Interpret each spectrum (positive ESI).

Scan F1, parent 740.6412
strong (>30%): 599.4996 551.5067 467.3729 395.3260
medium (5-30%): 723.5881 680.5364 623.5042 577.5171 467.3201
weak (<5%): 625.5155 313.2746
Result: Ion formula probably C44H86NO7+. RT 8.4 min.
Peak formulas, by exact mass: 313.2746 C19H37O3+; 467.3729 C28H51O5+; 551.5067 C35H67O4+ loss of C9H19NO3; 577.5171 C37H69O4+ loss of C7H17NO3

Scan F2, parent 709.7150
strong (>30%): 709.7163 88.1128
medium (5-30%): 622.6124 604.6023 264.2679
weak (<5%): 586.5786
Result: Ranked ion formulas (unconfirmed): C45H93N2O3+ (57% of fragment height). Small ions: 88.1128 C5H14N+. RT 8.5 min.

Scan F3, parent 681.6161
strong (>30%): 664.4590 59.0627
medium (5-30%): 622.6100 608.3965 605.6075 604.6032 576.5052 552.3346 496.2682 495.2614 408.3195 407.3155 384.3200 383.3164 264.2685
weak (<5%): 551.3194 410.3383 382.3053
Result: Ion formula probably C41H81N2O5+. Another ion of the same compound would help confirm this. RT 8.5 min.

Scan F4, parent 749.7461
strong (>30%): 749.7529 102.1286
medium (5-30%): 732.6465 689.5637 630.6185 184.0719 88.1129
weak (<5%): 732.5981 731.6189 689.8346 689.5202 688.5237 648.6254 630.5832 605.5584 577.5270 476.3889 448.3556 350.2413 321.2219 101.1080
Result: Small ions: 102.1286 C6H16N+, 101.1080 C5H13N2+, 88.1129 C5H14N+. RT 8.5 min.

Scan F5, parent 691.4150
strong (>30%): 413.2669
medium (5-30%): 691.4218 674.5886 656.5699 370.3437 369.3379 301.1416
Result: Ion formula probably C40H60NaO8+. This scan alone may not settle the call. RT 8.6 min.
Peak formulas, by exact mass: 369.3379 C23H45O3+; 691.4218 C40H60NaO8+ precursor

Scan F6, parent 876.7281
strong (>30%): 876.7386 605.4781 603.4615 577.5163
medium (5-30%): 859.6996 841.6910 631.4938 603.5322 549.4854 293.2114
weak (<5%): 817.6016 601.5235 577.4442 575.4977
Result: Ion formula probably C53H98NO8+. RT 8.6 min.
Peak formulas, by exact mass: 293.2114 C18H29O3+; 549.4854 C35H65O4+; 577.4442 C35H61O6+; 577.5163 C37H69O4+; 601.5235 C39H69O4+; 603.4615 C37H63O6+; 603.5322 C39H71O4+; 605.4781 C37H65O6+; 631.4938 C39H67O6+; 841.6910 C53H93O7+ loss of H2O + NH3; 859.6996 C53H95O8+ loss of NH3; 876.7386 C53H98NO8+ precursor

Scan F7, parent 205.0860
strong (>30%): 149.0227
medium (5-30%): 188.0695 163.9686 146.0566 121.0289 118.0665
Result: Tentatively Monobutyl phthalate, CCCCOC(=O)c1ccccc1C(=O)O or a related isomer (C12H14O4, [M+H-H2O]+). Class: Benzene and substituted derivatives. RT 8.6 min.
Peak formulas, by exact mass: 121.0289 C7H5O2+ loss of C5H8O; 149.0227 C8H5O3+ loss of C4H8
Candidates for C12H14O4 [M+H-H2O]+, with the chance of each: Monobutyl phthalate, CCCCOC(=O)c1ccccc1C(=O)O, p=0.36; none of these, p=0.64

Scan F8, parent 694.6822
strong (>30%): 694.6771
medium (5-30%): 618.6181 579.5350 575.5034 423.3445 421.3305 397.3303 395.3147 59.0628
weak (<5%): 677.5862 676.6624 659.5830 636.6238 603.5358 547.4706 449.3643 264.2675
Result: Likely inorganic or metal-containing ion. This scan alone may not settle the call. RT 8.7 min.

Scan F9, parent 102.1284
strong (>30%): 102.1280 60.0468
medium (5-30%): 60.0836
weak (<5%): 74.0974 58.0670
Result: Ion formula probably C6H16N+. May be an in-source fragment. RT 8.7 min.

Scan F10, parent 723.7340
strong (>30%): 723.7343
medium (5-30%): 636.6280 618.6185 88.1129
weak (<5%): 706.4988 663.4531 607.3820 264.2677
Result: Ranked ion formulas (unconfirmed): C46H95N2O3+ (47% of fragment height). Small ions: 88.1129 C5H14N+. RT 8.7 min.

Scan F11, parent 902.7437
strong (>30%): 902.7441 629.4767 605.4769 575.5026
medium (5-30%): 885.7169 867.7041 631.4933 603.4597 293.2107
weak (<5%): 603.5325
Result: Ion formula probably C55H100NO8+. RT 8.7 min.
Peak formulas, by exact mass: 293.2107 C18H29O3+; 575.5026 C37H67O4+; 603.4597 C37H63O6+; 603.5325 C39H71O4+; 605.4769 C37H65O6+; 629.4767 C39H65O6+; 631.4933 C39H67O6+; 867.7041 C55H95O7+ loss of H2O + NH3; 885.7169 C55H97O8+ loss of NH3; 902.7441 C55H100NO8+ precursor

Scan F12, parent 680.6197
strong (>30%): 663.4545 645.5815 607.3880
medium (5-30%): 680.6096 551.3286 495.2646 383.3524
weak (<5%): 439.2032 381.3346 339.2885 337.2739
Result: Ion formula probably C42H82NO5+. Some main peaks are unassigned, so the spectrum may be mixed. RT 8.7 min.

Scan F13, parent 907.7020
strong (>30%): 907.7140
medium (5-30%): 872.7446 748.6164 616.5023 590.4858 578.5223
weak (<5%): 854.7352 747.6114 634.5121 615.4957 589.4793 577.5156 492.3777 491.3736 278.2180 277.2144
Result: Ion formula C55H96NaO8+; adduct and structure open. Class: Glycerolipids. Another ion of the same compound would help confirm this. RT 8.7 min.

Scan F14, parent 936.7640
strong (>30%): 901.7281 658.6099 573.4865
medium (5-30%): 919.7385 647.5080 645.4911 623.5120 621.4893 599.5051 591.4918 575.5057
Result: Precursor loses NH3 to 919.7385, H2O + NH3 to 901.7281. RT 8.8 min.

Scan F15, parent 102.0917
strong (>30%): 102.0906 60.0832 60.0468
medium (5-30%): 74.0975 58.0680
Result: Ion formula probably C5H12NO+. RT 8.9 min.

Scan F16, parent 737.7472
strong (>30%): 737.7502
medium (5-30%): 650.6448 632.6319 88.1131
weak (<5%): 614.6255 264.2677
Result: Ranked ion formulas (unconfirmed): C47H97N2O3+ (52% of fragment height). Small ions: 88.1131 C5H14N+. RT 8.9 min.

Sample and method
Study design: Untargeted lipidomics compares hepatic lipid profiles of wild type and knockout mice fed a high fat diet for 10 weeks. Each sample pooled liver tissue from three mice of the same group.
Sample: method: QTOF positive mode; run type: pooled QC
Study: Metabolomics Workbench ST000683 - GNPS - Untargeted Lipidomics for hepatic lipid profile wild type versus knockout
